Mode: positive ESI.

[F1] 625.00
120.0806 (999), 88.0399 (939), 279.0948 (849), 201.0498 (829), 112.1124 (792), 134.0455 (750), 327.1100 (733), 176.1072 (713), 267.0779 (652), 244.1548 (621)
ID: Likely inorganic or metal-containing ion. This scan alone may not settle the call. RT 133 s.

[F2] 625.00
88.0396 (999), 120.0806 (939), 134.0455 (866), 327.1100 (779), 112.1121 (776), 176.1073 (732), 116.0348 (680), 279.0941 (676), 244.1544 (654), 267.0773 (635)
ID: Likely inorganic or metal-containing ion. This scan alone may not settle the call. RT 133 s.

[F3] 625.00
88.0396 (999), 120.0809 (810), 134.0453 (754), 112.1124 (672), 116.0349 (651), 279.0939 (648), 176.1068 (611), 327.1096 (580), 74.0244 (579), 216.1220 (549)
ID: Likely inorganic or metal-containing ion. This scan alone may not settle the call. RT 133 s.

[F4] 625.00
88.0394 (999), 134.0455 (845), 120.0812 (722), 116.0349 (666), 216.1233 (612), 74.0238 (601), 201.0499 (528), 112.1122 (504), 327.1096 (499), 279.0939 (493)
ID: Likely inorganic or metal-containing ion. This scan alone may not settle the call. RT 133 s.

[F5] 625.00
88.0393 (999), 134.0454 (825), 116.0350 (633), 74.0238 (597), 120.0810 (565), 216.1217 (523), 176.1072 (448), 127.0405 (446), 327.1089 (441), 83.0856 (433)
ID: Likely inorganic or metal-containing ion. This scan alone may not settle the call. RT 134 s.

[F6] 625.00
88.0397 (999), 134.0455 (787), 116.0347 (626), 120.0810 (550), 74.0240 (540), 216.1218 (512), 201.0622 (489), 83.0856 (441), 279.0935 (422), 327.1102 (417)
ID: Likely inorganic or metal-containing ion. This scan alone may not settle the call. RT 134 s.

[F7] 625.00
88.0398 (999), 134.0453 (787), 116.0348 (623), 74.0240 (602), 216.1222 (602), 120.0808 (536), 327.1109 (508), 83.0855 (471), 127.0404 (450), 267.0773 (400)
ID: Likely inorganic or metal-containing ion. This scan alone may not settle the call. RT 134 s.

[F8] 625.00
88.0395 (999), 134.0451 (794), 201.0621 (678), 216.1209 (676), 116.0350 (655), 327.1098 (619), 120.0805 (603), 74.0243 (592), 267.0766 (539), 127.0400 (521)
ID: Likely inorganic or metal-containing ion. This scan alone may not settle the call. RT 134 s.

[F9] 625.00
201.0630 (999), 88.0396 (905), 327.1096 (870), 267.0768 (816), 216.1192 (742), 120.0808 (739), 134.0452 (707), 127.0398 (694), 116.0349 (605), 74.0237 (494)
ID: Likely inorganic or metal-containing ion. This scan alone may not settle the call. RT 135 s.

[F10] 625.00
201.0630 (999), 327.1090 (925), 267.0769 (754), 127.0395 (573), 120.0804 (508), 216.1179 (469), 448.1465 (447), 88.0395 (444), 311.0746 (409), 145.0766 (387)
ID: Likely inorganic or metal-containing ion. This scan alone may not settle the call. RT 135 s.

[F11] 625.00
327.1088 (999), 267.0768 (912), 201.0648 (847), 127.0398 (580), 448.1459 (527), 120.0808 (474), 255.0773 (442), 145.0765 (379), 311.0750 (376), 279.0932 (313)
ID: Likely inorganic or metal-containing ion. This scan alone may not settle the call. RT 135 s.

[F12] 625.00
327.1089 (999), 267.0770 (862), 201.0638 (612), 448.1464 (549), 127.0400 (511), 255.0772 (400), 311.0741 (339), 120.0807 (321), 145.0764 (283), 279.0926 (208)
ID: Likely inorganic or metal-containing ion. This scan alone may not settle the call. RT 136 s.

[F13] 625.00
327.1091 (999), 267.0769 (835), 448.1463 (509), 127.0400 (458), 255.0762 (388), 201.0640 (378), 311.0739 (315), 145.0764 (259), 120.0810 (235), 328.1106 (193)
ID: Likely inorganic or metal-containing ion. This scan alone may not settle the call. RT 136 s.

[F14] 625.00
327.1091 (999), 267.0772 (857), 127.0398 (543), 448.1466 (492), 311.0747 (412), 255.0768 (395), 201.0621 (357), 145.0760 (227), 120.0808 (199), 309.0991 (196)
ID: Likely inorganic or metal-containing ion. This scan alone may not settle the call. RT 136 s.

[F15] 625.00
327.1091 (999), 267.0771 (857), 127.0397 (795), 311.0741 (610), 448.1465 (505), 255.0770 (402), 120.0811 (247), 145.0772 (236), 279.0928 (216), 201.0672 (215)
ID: Likely inorganic or metal-containing ion. This scan alone may not settle the call. RT 136 s.

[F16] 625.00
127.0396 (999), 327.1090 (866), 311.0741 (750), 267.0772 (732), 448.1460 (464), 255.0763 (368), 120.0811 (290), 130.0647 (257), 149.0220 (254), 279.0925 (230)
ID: Likely inorganic or metal-containing ion. This scan alone may not settle the call. RT 137 s.

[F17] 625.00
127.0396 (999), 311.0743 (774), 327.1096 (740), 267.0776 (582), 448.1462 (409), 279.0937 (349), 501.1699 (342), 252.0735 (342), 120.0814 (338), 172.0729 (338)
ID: Likely inorganic or metal-containing ion. This scan alone may not settle the call. RT 137 s.

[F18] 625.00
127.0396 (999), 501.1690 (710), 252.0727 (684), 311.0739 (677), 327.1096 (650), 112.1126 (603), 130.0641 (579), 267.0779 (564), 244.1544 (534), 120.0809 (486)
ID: Likely inorganic or metal-containing ion. This scan alone may not settle the call. RT 137 s.

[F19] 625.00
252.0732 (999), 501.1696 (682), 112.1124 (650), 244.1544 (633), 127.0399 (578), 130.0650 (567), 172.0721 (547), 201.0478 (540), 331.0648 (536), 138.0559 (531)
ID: Likely inorganic or metal-containing ion. This scan alone may not settle the call. RT 137 s.

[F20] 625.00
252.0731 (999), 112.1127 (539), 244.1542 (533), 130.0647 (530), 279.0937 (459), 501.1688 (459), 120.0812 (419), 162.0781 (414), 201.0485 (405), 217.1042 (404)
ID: Likely inorganic or metal-containing ion. This scan alone may not settle the call. RT 138 s.

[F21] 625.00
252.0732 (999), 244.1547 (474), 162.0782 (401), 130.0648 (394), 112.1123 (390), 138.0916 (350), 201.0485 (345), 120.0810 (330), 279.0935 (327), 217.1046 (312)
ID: Likely inorganic or metal-containing ion. This scan alone may not settle the call. RT 138 s.

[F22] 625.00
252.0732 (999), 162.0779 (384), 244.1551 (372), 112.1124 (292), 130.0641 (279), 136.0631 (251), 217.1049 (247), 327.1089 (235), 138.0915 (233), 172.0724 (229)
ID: Likely inorganic or metal-containing ion. This scan alone may not settle the call. RT 138 s.

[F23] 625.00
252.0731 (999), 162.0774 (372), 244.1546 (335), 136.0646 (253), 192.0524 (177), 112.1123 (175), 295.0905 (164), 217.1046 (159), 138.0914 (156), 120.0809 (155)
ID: Likely inorganic or metal-containing ion. This scan alone may not settle the call. RT 138 s.

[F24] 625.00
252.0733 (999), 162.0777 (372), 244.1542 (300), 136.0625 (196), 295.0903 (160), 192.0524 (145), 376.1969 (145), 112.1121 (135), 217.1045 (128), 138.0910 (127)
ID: Likely inorganic or metal-containing ion. This scan alone may not settle the call. RT 139 s.

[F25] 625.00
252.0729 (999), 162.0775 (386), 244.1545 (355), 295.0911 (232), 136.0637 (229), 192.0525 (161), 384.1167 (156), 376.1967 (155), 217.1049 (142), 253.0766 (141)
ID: Likely inorganic or metal-containing ion. This scan alone may not settle the call. RT 139 s.

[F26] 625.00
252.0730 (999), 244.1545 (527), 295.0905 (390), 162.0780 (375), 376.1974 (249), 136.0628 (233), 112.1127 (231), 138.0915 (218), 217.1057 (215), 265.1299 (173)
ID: Likely inorganic or metal-containing ion. This scan alone may not settle the call. RT 139 s.

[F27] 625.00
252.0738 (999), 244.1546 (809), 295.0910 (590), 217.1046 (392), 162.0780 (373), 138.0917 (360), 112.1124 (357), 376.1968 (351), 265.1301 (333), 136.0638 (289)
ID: Likely inorganic or metal-containing ion. This scan alone may not settle the call. RT 139 s.

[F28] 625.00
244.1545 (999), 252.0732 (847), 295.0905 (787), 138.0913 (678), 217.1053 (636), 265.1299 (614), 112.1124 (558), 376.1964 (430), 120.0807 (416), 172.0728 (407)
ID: Likely inorganic or metal-containing ion. This scan alone may not settle the call. RT 140 s.

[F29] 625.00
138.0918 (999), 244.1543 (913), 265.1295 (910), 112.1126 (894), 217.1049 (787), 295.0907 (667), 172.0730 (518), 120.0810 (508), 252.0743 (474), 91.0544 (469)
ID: Likely inorganic or metal-containing ion. This scan alone may not settle the call. RT 140 s.

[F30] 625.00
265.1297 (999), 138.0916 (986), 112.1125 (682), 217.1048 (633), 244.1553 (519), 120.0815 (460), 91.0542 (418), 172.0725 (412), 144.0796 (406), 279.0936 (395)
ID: Likely inorganic or metal-containing ion. This scan alone may not settle the call. RT 140 s.

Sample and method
Source given for the study: cover crops
Setting: hydroponic
Method: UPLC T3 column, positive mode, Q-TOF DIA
Material: root exudate
Study: CoverCrop RootExudates LCMS/MS DIA
